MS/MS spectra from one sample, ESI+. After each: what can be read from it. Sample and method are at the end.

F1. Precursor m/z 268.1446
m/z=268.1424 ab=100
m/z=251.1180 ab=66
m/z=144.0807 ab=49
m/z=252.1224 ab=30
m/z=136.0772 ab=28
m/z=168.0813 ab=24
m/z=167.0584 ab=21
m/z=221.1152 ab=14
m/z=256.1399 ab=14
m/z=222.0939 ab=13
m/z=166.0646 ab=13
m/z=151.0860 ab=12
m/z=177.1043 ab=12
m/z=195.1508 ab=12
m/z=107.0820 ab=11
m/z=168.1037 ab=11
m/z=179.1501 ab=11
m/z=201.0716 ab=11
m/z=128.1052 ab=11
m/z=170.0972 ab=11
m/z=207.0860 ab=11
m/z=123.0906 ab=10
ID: Ion C16H18N3O+, likely [M+H]+ of C16H17N3O; structure open. Retention 183 s.

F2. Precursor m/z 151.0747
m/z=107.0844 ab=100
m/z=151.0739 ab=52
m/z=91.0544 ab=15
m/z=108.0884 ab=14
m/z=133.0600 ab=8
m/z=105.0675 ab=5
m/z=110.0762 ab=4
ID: Ion C9H11O2+, likely [M+H]+ of C9H10O2; structure open. A better scan would help confirm this. Retention 185 s.
Peak formulas, by exact mass: 91.0544: C7H7+ loss of C2H4O2; 107.0844: C8H11+ loss of CO2; 151.0739: precursor
Possible structures for C9H10O2 [M+H]+ (probability): 8% 3,4-Dimethylbenzoic acid, Cc1ccc(C(=O)O)cc1C; 4% 3,5-dimethylbenzoic acid, Cc1cc(C)cc(C(=O)O)c1; 88% not listed

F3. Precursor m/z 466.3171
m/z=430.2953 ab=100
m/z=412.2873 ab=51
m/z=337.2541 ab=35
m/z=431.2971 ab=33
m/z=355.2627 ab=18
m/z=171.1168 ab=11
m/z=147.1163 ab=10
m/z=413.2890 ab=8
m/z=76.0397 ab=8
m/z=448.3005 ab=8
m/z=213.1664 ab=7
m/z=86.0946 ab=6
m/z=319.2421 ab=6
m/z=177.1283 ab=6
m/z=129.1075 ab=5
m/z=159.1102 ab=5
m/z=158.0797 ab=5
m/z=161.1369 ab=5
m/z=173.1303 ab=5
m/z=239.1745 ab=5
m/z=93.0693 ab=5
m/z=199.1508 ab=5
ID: Tentatively glycohyocholic acid, CC(CCC(=O)NCC(=O)O)C1CCC2C3C(O)C(O)C4CC(O)CCC4(C)C3CCC12C or a related isomer (C26H43NO6, [M+H]+). Class: Steroids and steroid derivatives. Retention 186 s.
Peak formulas, by exact mass: 76.0397: C2H6NO2+; 93.0693: C7H9+; 147.1163: C11H15+; 158.0797: C7H12NO3+; 171.1168: C13H15+; 173.1303: C13H17+; 319.2421: C24H31+; 355.2627: C24H35O2+; 430.2953: C26H40NO4+ loss of 2 H2O; 448.3005: C26H42NO5+ loss of H2O

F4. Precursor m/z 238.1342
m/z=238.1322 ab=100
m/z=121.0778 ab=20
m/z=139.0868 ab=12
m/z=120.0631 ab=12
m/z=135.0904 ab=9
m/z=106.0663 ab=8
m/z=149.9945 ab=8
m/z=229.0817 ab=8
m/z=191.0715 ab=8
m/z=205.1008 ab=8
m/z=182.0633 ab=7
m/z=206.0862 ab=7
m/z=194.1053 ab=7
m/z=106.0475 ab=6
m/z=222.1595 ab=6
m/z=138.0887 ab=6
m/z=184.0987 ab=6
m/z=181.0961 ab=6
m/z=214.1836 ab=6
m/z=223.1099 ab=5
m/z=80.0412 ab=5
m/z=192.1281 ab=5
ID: Neutral losses: CH2O2 to 192.1281. No formula scored well. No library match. Retention 191 s.

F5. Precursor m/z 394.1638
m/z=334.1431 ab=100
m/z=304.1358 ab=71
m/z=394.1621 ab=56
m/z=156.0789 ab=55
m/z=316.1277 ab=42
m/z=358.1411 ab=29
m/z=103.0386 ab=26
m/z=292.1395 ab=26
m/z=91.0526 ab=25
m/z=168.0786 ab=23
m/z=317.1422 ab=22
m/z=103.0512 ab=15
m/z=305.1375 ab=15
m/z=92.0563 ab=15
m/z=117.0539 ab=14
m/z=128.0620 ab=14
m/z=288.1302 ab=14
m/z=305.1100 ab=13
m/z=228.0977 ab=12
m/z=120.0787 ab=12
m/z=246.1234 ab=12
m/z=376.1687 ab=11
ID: Best ion formula, uncertain: C23H24NO5+. A better scan would help confirm this. Retention 191 s.
Peak formulas, by exact mass: 91.0526: C7H7+; 103.0386: C4H7O3+; 117.0539: C5H9O3+; 128.0620: C10H8+•; 156.0789: C11H10N+; 168.0786: C9H12O3+•; 228.0977: C11H16O5+•; 246.1234: C15H18O3+•; 316.1277: C18H20O5+•; 334.1431: C21H20NO3+ loss of C2H4O2; 358.1411: C23H20NO3+ loss of 2 H2O; 394.1621: precursor

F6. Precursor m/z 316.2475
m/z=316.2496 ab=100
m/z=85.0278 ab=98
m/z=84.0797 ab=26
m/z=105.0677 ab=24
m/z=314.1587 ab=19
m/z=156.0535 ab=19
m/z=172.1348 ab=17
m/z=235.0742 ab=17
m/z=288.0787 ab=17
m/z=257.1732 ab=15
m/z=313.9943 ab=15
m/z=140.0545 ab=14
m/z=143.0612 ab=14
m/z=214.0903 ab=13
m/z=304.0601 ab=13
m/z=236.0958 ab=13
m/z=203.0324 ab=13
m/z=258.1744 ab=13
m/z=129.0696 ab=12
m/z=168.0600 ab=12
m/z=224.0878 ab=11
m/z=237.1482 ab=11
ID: Neutral losses: C3H9N to 257.1732. Fragments with one fitting formula: 85.0278 C4H5O2+, 84.0797 C5H10N+. Possible markers: 84.0797 (lysine or pipecolate immonium). No formula scored well. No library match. Retention 192 s.

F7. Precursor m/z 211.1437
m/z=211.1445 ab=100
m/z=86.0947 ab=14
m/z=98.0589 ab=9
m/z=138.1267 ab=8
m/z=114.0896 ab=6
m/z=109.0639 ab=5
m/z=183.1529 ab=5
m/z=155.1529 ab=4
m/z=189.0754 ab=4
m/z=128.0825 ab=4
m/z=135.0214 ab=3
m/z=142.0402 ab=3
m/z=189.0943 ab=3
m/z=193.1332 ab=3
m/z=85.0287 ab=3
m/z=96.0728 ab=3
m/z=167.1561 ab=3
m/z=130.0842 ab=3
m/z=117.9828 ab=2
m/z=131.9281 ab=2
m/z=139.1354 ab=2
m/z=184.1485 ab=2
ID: Composition C11H19N2O2+; not identified further. Retention 192 s.

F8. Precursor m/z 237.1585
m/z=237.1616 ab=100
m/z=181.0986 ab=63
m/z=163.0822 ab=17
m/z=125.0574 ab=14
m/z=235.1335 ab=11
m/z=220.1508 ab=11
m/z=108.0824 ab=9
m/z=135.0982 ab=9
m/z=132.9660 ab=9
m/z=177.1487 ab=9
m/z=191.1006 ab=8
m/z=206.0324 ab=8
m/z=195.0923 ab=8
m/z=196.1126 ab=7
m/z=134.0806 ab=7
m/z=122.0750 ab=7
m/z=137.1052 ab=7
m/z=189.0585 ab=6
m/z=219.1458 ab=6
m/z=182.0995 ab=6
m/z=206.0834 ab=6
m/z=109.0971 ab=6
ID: Neutral losses: H2O to 219.1458. No formula scored well. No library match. Retention 192 s.

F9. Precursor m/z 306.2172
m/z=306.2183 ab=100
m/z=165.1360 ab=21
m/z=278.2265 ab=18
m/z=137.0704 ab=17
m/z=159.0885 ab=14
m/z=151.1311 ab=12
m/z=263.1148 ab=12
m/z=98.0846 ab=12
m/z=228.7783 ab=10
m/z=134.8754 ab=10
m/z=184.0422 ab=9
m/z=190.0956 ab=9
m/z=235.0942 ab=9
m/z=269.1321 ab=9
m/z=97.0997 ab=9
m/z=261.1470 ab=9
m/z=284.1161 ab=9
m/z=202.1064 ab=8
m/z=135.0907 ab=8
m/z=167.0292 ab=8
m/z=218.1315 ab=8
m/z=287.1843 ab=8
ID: Fragments with one fitting formula: 135.0907 C8H11N2+, 97.0997 C7H13+. No formula scored well. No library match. Retention 192 s.

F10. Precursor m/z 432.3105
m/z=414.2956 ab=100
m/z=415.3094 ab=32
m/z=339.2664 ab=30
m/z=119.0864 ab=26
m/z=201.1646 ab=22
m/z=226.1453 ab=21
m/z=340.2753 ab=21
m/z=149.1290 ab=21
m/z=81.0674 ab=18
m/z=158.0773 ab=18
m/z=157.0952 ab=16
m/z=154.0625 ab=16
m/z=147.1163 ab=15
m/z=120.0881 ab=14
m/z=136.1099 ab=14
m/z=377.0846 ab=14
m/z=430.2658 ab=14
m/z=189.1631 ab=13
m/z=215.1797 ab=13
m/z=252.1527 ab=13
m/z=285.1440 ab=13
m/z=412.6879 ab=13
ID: Composition C26H42NO4+; not identified further. Retention 194 s.

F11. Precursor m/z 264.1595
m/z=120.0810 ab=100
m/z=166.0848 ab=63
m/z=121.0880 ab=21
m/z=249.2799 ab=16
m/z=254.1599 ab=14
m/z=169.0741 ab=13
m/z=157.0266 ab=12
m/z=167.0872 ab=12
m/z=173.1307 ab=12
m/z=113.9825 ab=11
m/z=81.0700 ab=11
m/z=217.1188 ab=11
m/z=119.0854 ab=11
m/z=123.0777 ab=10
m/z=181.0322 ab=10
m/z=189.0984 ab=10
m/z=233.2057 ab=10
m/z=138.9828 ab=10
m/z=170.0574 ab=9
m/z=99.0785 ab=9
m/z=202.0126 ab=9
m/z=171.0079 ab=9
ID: Tentatively Phe-C6:0, CCCCCC(=O)NC(Cc1ccccc1)C(=O)O or a related isomer (C15H21NO3, [M+H]+). Class: Carboxylic acids and derivatives. Retention 195 s.
Peak formulas, by exact mass: 81.0700: C6H9+; 119.0854: C9H11+; 120.0810: C8H10N+; 121.0880: C8H11N+•; 166.0848: C9H12NO2+ loss of C6H10O; 173.1307: C13H17+ loss of C2H5NO3
Possible structures for C15H21NO3 [M+H]+ (probability): 14% Phe-C6:0, CCCCCC(=O)NC(Cc1ccccc1)C(=O)O; 13% 2-(4-methylpentanoylamino)-3-phenylpropanoic acid, CC(C)CCC(=O)NC(Cc1ccccc1)C(=O)O; 73% not listed

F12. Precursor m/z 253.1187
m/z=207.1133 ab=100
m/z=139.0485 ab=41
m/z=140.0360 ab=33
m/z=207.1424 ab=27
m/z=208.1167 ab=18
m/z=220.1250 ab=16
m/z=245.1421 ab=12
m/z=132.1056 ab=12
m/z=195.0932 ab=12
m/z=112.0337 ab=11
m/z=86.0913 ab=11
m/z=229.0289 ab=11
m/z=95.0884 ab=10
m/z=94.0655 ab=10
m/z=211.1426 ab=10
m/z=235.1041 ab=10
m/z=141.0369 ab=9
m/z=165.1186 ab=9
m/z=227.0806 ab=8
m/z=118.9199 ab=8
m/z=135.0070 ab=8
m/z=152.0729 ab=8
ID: Ion C12H17N2O4+, likely [M+H]+ of C12H16N2O4; structure open. Class: Carboxylic acids and derivatives. Retention 195 s.
Peak formulas, by exact mass: 94.0655: C6H8N+; 139.0485: C6H7N2O2+; 207.1133: C11H15N2O2+ loss of CH2O2

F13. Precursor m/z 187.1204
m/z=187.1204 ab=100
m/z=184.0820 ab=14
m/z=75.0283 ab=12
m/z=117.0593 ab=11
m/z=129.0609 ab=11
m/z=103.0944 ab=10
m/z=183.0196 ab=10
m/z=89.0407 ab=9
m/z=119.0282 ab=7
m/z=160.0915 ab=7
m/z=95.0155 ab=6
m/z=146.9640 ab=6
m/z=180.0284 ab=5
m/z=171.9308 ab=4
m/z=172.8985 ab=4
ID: Composition C10H16N2Na+; not identified further. This ion alone may not settle the call. Retention 196 s.

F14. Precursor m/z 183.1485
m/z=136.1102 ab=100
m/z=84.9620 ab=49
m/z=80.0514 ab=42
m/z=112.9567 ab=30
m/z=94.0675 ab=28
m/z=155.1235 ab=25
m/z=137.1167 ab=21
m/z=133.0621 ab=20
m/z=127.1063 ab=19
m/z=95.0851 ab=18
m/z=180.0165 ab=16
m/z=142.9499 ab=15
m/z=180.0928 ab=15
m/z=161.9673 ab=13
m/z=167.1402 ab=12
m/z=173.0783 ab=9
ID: Best ion formula, uncertain: C10H19N2O+. May be an in-source fragment. Retention 197 s.

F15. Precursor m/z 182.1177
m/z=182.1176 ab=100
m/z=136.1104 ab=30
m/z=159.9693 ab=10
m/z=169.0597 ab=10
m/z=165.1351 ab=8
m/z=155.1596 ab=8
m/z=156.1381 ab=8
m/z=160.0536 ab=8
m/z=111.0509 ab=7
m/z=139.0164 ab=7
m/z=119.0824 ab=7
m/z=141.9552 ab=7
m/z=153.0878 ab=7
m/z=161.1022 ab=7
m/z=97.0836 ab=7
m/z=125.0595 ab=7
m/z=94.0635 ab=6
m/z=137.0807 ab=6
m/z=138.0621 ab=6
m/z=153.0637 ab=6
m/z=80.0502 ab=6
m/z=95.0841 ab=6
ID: Ion C10H16NO2+, likely [M+H]+ of C10H15NO2; structure open. Retention 197 s.

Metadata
Species named by the depositors: Homo sapiens
Acquired on: maXis
Preparation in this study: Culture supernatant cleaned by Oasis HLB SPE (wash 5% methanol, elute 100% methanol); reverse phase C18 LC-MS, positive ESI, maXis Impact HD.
This injection: method: C18 reverse phase, positive ESI, maXis Impact HD; extract: SPE, 100% methanol elution; setting: anaerobic; material: culture supernatant; strain: Propionibacterium acnes HL036PA1; medium: reinforced clostridial medium
Study: HMP cultures full set
Accession: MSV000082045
